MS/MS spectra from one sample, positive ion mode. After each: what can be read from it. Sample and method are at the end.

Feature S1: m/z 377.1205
* 377.121	100 [precursor]
* 319.115	10 [C15H20NaO6+]
* 291.047	4 [C12H12NaO7+]
* 279.124	3
* 248.166	2
* 193.049	1 [C10H9O4+]
* 165.091	1 [C10H13O2+]
* 156.927	1
* 127.076	1 [C7H11O2+]
* 111.044	1 [C6H7O2+]
* 79.100	1
* 71.971	1
Best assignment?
Best ion formula, uncertain: C17H22NaO8+. (p = 0.58). Retention time: 667 s.

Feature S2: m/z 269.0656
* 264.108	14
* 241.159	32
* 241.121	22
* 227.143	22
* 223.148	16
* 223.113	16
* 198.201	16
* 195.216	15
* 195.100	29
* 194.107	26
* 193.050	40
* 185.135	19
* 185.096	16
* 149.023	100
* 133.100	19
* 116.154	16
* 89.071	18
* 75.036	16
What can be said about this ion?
Best ion formula, uncertain: C12H13O7+. A better scan would help confirm this. Retention time: 670 s.

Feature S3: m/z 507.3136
* 507.314	100 [precursor]
* 490.307	19
* 489.303	82 [C23H46NaO9+]
Annotation?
Best ion formula, uncertain: C23H48NaO10+. This ion alone may not settle the call. (p = 0.70). Retention time: 671 s.

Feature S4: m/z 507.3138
* 507.314	100 [precursor]
* 490.307	19
* 489.304	81 [C23H46NaO9+]
What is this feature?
Best ion formula, uncertain: C23H48NaO10+. This ion alone may not settle the call. (p = 0.70). Retention time: 672 s.

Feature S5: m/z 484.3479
* 159.101	9 [C8H15O3+]
* 141.091	3
* 131.070	3
* 117.091	3
* 117.054	2
* 115.076	5 [C6H11O2+]
* 101.059	100 [C5H9O2+]
* 83.049	24 [C5H7O+]
* 73.065	12 [C4H9O+]
* 71.049	4
* 59.049	6 [C3H7O+]
* 55.054	3
What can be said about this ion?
Ion C23H50NO9+, likely [M+NH4]+ of C23H46O9; structure open. (p = 0.89). Retention time: 673 s.

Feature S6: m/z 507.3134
* 507.314	100 [precursor]
* 490.307	16
* 489.303	83 [C23H46NaO9+]
Identity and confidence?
Best ion formula, uncertain: C23H48NaO10+. This ion alone may not settle the call. (p = 0.70). Retention time: 680 s.

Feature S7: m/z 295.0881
* 295.088	100 [precursor]
* 236.055	1
* 235.052	8
* 220.061	1
* 219.057	12 [C12H12O2P+]
* 217.041	1 [C12H10O2P+]
What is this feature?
[M+H]+ of C18H15O2P; a weak lead is O=P(Oc1ccccc1)(c1ccccc1)c1ccccc1 or something close to it. (p = 0.52). Retention time: 681 s.
Chance of each structure for C18H15O2P [M+H]+: O=P(Oc1ccccc1)(c1ccccc1)c1ccccc1: 43%; something else: 57%

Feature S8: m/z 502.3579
* 217.143	2
* 159.102	10 [C8H15O3+]
* 141.091	4 [C8H13O2+]
* 117.091	5 [C6H13O2+]
* 117.055	2
* 115.075	3
* 112.112	3
* 101.059	100 [C5H9O2+]
* 83.049	17 [C5H7O+]
* 73.065	5 [C4H9O+]
* 71.049	5 [C4H7O+]
* 59.049	6 [C3H7O+]
* 55.054	3
Best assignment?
Best ion formula, uncertain: C23H52NO10+. (p = 0.72). Retention time: 683 s.

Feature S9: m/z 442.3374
* 175.133	12 [C9H19O3+]
* 117.091	78 [C6H13O2+]
* 115.076	5 [C6H11O2+]
* 99.080	4 [C6H11O+]
* 97.064	2
* 59.049	100 [C3H7O+]
* 57.033	5 [C3H5O+]
Annotation?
[M+NH4]+ of C21H44O8, probably PPG (7), CC(O)COC(C)COC(C)COC(C)COC(C)COC(C)COC(C)CO. (p = 0.85). Retention time: 686 s.
Chance of each structure for C21H44O8 [M+NH4]+: PPG (7), CC(O)COC(C)COC(C)COC(C)COC(C)COC(C)COC(C)CO: 85%; CC(O)COCC(C)OCC(C)OCC(C)OCC(C)OCC(C)OCC(C)O: 3%; something else: 12%

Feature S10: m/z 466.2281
* 445.480	3
* 439.047	4
* 378.231	3
* 345.044	3
* 263.197	3
* 201.168	3
* 191.090	10 [C8H15O5+]
* 173.081	17 [C8H13O4+]
* 161.984	3
* 155.070	38 [C8H11O3+]
* 105.054	12 [C4H9O3+]
* 100.928	4
* 98.113	3
* 96.129	3
* 87.044	35 [C4H7O2+]
* 73.915	3
* 69.033	100 [C4H5O+]
* 68.930	3
What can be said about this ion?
Tentatively CC(O)CC(=O)OC(C)CC(=O)OC(C)CC(=O)OC(C)CC(=O)OC(C)CC(=O)O (C20H32O11, [M+NH4]+). (p = 0.65). Retention time: 689 s.
Chance of each structure for C20H32O11 [M+NH4]+: CC(O)CC(=O)OC(C)CC(=O)OC(C)CC(=O)OC(C)CC(=O)OC(C)CC(=O)O: 65%; something else: 35%

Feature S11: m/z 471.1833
* 471.183	17 [precursor]
* 386.150	5
* 385.147	24 [C16H26NaO9+]
* 368.139	5
* 367.136	31 [C16H24NaO8+]
* 300.114	8
* 299.110	56 [C12H20NaO7+]
* 282.103	12
* 281.100	100 [C12H18NaO6+]
* 214.077	3
* 213.073	39 [C8H14NaO5+]
* 196.066	4
* 195.063	54 [C8H12NaO4+]
* 127.037	2
What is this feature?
[M+Na]+ of C20H32O11, probably CC(O)CC(=O)OC(C)CC(=O)OC(C)CC(=O)OC(C)CC(=O)OC(C)CC(=O)O. Likely class: Carboxylic acids and derivatives. (p = 0.78). Retention time: 691 s.
Chance of each structure for C20H32O11 [M+Na]+: CC(O)CC(=O)OC(C)CC(=O)OC(C)CC(=O)OC(C)CC(=O)OC(C)CC(=O)O: 78%; something else: 22%

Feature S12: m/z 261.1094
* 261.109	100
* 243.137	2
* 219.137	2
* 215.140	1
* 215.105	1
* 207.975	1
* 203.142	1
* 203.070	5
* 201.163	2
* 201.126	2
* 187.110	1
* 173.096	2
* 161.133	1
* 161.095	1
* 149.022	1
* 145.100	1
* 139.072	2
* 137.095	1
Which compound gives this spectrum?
Best ion formula, uncertain: C13H18NaO4+. Retention time: 701 s.

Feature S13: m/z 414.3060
* 354.123	3
* 217.143	11 [C11H21O4+]
* 175.096	3
* 159.102	36 [C8H15O3+]
* 141.091	11 [C8H13O2+]
* 117.091	7 [C6H13O2+]
* 117.054	11 [C5H9O3+]
* 115.075	10 [C6H11O2+]
* 101.059	100 [C5H9O2+]
* 99.080	3
* 99.043	4 [C5H7O2+]
* 97.064	2
* 83.049	25 [C5H7O+]
* 73.065	6 [C4H9O+]
* 71.049	3
* 59.049	12 [C3H7O+]
* 57.033	3
* 55.054	3
Which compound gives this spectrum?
Best ion formula, uncertain: C19H44NO8+. (p = 0.68). Retention time: 703 s.

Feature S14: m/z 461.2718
* 461.272	56 [precursor]
* 390.255	18
* 389.251	100 [C18H38NaO7+]
What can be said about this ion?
Ion C21H42NaO9+, likely [M+Na]+ of C21H42O9; structure open. (p = 0.78). Retention time: 703 s.
Chance of each structure for C21H42O9 [M+Na]+: CC(O)COC(C)COC(C)COC(C)COC(C)COC(C)COCCC(=O)O: 24%; CC(O)COC(C)COC(C)COC(C)COC(C)COC(C)COC(C)C(=O)O (in silico): 11%; something else: 65%

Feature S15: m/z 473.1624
* 473.162	20 [precursor]
* 413.141	100 [C17H26NaO10+]
* 353.120	93 [C15H22NaO8+]
* 275.112	4 [C12H19O7+]
* 159.065	49 [C7H11O4+]
* 117.054	7 [C5H9O3+]
* 99.044	3
Identity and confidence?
[M+Na]+ of C19H30O12; a weak lead is CC(=O)OCC(COC(C)=O)OCC(COC(COC(C)=O)COC(C)=O)OC(C)=O or something close to it. Likely class: Carboxylic acids and derivatives. (p = 0.51). Retention time: 705 s.
Chance of each structure for C19H30O12 [M+Na]+: CC(=O)OCC(COC(C)=O)OCC(COC(COC(C)=O)COC(C)=O)OC(C)=O: 23%; CC(=O)OCC(COCC(COC(C)=O)OC(COC(C)=O)COC(C)=O)OC(C)=O: 12%; CC(=O)OCC(COCC(COCC(COC(C)=O)OC(C)=O)OC(C)=O)OC(C)=O (in silico): 3%; CC(=O)OCC(COCC(COC(C)=O)OC(C)=O)OCC(COC(C)=O)OC(C)=O (in silico): 3%; something else: 59%

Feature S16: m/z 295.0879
* 295.088	100 [precursor]
* 236.055	1
* 235.052	10
* 220.061	1
* 219.057	13 [C12H12O2P+]
Best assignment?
Tentatively O=P(Oc1ccccc1)(c1ccccc1)c1ccccc1 (C18H15O2P, [M+H]+). (p = 0.54). Retention time: 710 s.
Chance of each structure for C18H15O2P [M+H]+: O=P(Oc1ccccc1)(c1ccccc1)c1ccccc1: 54%; something else: 46%

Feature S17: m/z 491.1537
* 491.154	23 [precursor]
* 430.121	7
* 429.117	14 [C22H21O9+]
* 386.096	11
* 385.092	21 [C20H17O8+]
* 359.076	9 [C18H15O8+]
* 342.069	10
* 341.065	20 [C18H13O7+]
* 325.126	24
* 282.106	13
* 281.102	42 [C14H17O6+]
* 228.055	8
* 227.052	100
* 194.053	11
* 193.049	69 [C10H9O4+]
* 150.026	8
* 149.023	68 [C8H5O3+]
* 129.052	12
Identity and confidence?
Composition C24H27O11+; not identified further. Likely class: Carboxylic acids and derivatives. A better scan would help confirm this. (p = 0.97). Retention time: 712 s.

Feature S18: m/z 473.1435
* 473.144	15 [precursor]
* 430.121	8
* 429.118	40 [C22H21O9+]
* 386.095	16
* 385.091	87 [C20H17O8+]
* 360.079	8
* 359.076	45 [C18H15O8+]
* 343.081	3
* 342.069	11
* 341.065	65 [C18H13O7+]
* 263.091	4 [C14H15O5+]
* 219.065	6 [C12H11O4+]
* 194.053	7
* 193.049	77 [C10H9O4+]
* 175.039	19 [C10H7O3+]
* 150.026	7
* 149.023	100 [C8H5O3+]
* 133.028	4
What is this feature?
[M+H]+ of C24H24O10; a weak lead is O=C1OCCOCCOC(=O)c2cccc(c2)C(=O)OCCOCCOC(=O)c2cccc1c2 or something close to it. (p = 0.52). Retention time: 712 s.
Chance of each structure for C24H24O10 [M+H]+: O=C1OCCOCCOC(=O)c2ccc(cc2)C(=O)OCCOCCOC(=O)c2ccc1cc2: 30%; O=C1OCCOCCOC(=O)c2cccc(c2)C(=O)OCCOCCOC(=O)c2cccc1c2: 10%; O=C1OCCOCCOC(=O)c2ccccc2C(=O)OCCOCCOC(=O)c2ccccc21: 5%; something else: 55%

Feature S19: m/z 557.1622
* 557.160	100 [precursor]
* 468.401	5
* 441.137	11 [C18H26NaO11+]
* 379.103	6 [C18H19O9+]
* 325.126	20 [C14H22NaO7+]
* 309.132	6 [C16H21O6+]
* 295.116	12 [C15H19O6+]
* 281.102	63 [C14H17O6+]
* 255.085	11 [C12H15O6+]
* 237.075	14 [C12H13O5+]
* 233.080	6 [C13H13O4+]
* 227.053	7 [C8H12NaO6+]
* 193.049	56 [C10H9O4+]
* 149.023	20 [C8H5O3+]
* 143.034	5 [C6H7O4+]
* 89.059	8 [C4H9O2+]
* 75.044	10 [C3H7O2+]
* 59.049	10 [C3H7O+]
Best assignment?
Best ion formula, uncertain: C26H30NaO12+. (p = 0.53). Retention time: 716 s.

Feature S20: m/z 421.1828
* 421.183	100 [precursor]
* 334.212	1
* 333.208	3
* 324.153	1
* 323.151	3
* 319.189	1
* 318.186	3
* 305.099	29 [C14H18NaO6+]
* 292.165	5
* 291.161	13
* 193.049	15 [C10H9O4+]
* 149.023	7 [C8H5O3+]
* 143.034	1
* 139.073	1 [C6H12NaO2+]
* 69.070	1
Identity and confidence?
Best ion formula, uncertain: C20H30NaO8+. (p = 0.51). Retention time: 719 s.

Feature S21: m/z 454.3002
* 131.070	100 [C6H11O3+]
* 117.091	4 [C6H13O2+]
* 115.075	10 [C6H11O2+]
* 103.075	16 [C5H11O2+]
* 97.064	3
* 59.049	37 [C3H7O+]
Which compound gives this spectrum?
Best ion formula, uncertain: C21H44NO9+. (p = 0.64). Retention time: 722 s.

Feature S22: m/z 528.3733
* 135.065	2
* 117.091	5 [C6H13O2+]
* 117.054	100 [C5H9O3+]
* 77.059	3
* 59.049	28 [C3H7O+]
Identity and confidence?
Ion C25H54NO10+, likely [M+NH4]+ of C25H50O10; structure open. (p = 0.89). Retention time: 725 s.

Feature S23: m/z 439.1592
* 377.123	9 [C19H21O8+]
* 323.148	46 [C17H23O6+]
* 279.122	15 [C15H19O5+]
* 261.112	13 [C15H17O4+]
* 255.086	44 [C12H15O6+]
* 253.107	7 [C13H17O5+]
* 235.096	6 [C13H15O4+]
* 217.086	45 [C13H13O3+]
* 193.049	100 [C10H9O4+]
* 185.081	4
* 149.023	30 [C8H5O3+]
* 133.028	2
* 99.007	2
* 69.070	10 [C5H9+]
What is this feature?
Ion C21H27O10+, likely [M+H]+ of C21H26O10; structure open. (p = 0.85). Retention time: 726 s.

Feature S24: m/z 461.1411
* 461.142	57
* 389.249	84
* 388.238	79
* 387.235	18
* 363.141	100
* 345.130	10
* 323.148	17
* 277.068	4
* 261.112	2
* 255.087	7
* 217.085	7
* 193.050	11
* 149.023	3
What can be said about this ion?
Ion C21H26NaO10+, likely [M+Na]+ of C21H26O10; structure open. Retention time: 727 s.

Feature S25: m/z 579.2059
* 579.204	30 [precursor]
* 473.143	6 [C24H25O10+]
* 464.123	7
* 463.120	35 [C20H24NaO11+]
* 430.120	6
* 429.118	11
* 386.094	7
* 385.091	14
* 375.141	19 [C18H24NaO7+]
* 341.065	6
* 325.125	27 [C14H22NaO7+]
* 282.105	11
* 281.102	34 [C14H17O6+]
* 228.056	8
* 227.052	100 [C8H12NaO6+]
* 193.049	16 [C10H9O4+]
* 149.023	16 [C8H5O3+]
* 129.052	10 [C4H10NaO3+]
Identity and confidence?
Ion C26H36NaO13+, likely [M+Na]+ of C26H36O13; structure open. A better scan would help confirm this. (p = 0.79). Retention time: 730 s.

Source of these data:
Source given for the study: environmental samples
MS platform: Q Exactive
Preparation in this study: Solid-phase extraction (PPL) of seawater and microlayer samples, then untargeted LC-MS/MS on a Q Exactive.
Setting: seaspray mesocosm
Extract: solid-phase extraction (PPL)
Material: filter
Dataset: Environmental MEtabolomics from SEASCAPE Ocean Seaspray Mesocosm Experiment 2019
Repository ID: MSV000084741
